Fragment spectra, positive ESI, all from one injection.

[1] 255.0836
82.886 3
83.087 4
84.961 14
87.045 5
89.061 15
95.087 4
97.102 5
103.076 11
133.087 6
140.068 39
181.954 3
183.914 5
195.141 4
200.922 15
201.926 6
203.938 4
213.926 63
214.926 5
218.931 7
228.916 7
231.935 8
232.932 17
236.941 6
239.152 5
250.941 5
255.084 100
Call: Best ion formula, uncertain: C10H16NaO6+. Another ion of the same compound would help confirm this. Some main peaks are unassigned, so the spectrum may be mixed. Retention 15 s.

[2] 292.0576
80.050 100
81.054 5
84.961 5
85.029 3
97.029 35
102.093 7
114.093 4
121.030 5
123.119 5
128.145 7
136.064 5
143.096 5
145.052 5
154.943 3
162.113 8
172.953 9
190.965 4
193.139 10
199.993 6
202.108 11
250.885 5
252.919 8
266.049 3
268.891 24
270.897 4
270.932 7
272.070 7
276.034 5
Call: Best ion formula, uncertain: C10H15NO7P+. Estimated probability 0.82. Retention 22 s.
Peak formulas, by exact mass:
  80.050: C5H6N+
  97.029: C5H5O2+ loss of C5H10NO5P
  102.093: C5H12NO+ loss of C5H3O6P
  114.093: C6H12NO+ loss of C4H3O6P
  121.030: C7H5O2+ loss of C3H10NO5P
  123.119: C9H15+ loss of CNO7P
  145.052: C6H9O4+ loss of C4H6NO3P
Structure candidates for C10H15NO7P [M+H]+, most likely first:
  0.33 O=P(O)(O)OCC1OC([n+]2ccccc2)C(O)C1O
  0.67 something else

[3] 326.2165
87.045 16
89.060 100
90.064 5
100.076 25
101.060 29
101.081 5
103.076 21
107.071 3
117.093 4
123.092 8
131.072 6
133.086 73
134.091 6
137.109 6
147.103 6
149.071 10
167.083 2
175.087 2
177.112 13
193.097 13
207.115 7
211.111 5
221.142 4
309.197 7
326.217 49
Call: Best ion formula, uncertain: C14H32NO7+. A better scan would help confirm this. Estimated probability 0.82. Retention 135 s.
Peak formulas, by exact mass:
  87.045: C4H7O2+
  89.060: C4H9O2+
  101.060: C5H9O2+
  103.076: C5H11O2+
  117.093: C6H13O2+
  131.072: C6H11O3+ loss of C8H21NO4
  147.103: C7H15O3+ loss of C7H17NO4
  177.112: C8H17O4+ loss of C6H15NO3
  326.217: precursor

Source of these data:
Species: Homo sapiens
MS platform: Q Exactive
Study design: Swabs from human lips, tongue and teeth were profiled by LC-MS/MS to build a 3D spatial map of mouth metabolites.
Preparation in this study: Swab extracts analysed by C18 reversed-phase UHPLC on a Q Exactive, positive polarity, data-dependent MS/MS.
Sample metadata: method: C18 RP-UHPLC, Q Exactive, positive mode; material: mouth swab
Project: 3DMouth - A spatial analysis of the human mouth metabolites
Keywords: Human, Swab, Mouth, Teeth
